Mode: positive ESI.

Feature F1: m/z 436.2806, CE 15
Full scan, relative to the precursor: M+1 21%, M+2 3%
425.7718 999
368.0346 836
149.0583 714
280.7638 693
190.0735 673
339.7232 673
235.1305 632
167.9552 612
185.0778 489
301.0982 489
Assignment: Composition C21H43NO6P+; not identified further. Another ion of the same compound would help confirm this. Some main peaks are unassigned, so the spectrum may be mixed. Eluted at 12.9 min.

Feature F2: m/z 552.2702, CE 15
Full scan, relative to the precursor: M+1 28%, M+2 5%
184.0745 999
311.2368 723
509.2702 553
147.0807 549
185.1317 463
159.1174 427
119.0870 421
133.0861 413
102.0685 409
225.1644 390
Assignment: Probably LPS 22:6, C28H44NO9P, as [M+H-H2O]+. Another ion of the same compound would help confirm this. Estimated probability 0.78. Eluted at 13.0 min.

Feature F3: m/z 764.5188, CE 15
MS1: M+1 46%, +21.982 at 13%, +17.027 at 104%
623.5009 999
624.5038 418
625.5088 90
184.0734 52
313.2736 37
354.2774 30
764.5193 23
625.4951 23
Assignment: Composition C43H75NO8P+; not identified further. Eluted at 13.3 min.

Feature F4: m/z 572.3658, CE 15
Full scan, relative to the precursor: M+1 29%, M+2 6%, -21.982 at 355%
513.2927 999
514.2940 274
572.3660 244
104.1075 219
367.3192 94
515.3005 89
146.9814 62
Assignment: Fragment formulas: 367.3192 C21H44NaO3+, 146.9814 C2H5NaO4P+, 104.1075 C5H14NO+. Composition C28H56NNaO7P+; not identified further. Eluted at 13.7 min.

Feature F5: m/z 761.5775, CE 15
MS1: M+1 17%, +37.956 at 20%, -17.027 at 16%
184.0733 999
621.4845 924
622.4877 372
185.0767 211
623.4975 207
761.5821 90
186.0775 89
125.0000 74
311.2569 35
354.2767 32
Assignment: Main product ions: 621.4845 C34H70O7P+, 184.0733 C5H15NO4P+, 125.0000 C2H6O4P+. Likely formula C41H78NO8P ([M+NH4]+, ion C41H82N2O8P+). Class: Glycerophospholipids. Estimated probability 0.80. Eluted at 14.0 min.

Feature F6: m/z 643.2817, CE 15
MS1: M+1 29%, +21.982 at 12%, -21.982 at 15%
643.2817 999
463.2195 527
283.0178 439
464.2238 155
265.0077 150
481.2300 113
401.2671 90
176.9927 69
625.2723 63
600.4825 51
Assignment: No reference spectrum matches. No confident formula. Eluted at 14.1 min.

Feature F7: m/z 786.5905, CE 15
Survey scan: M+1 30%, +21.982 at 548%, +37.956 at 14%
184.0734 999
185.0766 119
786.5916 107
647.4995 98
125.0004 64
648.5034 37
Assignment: Probably PC 36:3, C44H82NO8P, as [M+H]+. The selected precursor is its M+2 isotope peak. Estimated probability 0.78. Eluted at 14.1 min.

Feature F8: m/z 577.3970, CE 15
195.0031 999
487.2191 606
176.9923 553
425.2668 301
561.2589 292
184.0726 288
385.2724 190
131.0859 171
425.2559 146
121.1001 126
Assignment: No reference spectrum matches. No confident formula. By mass alone: 131.0859 C10H11+. The spectrum may be mixed. Eluted at 14.4 min.

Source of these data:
Instrument: Waters SYNAPT G2-S
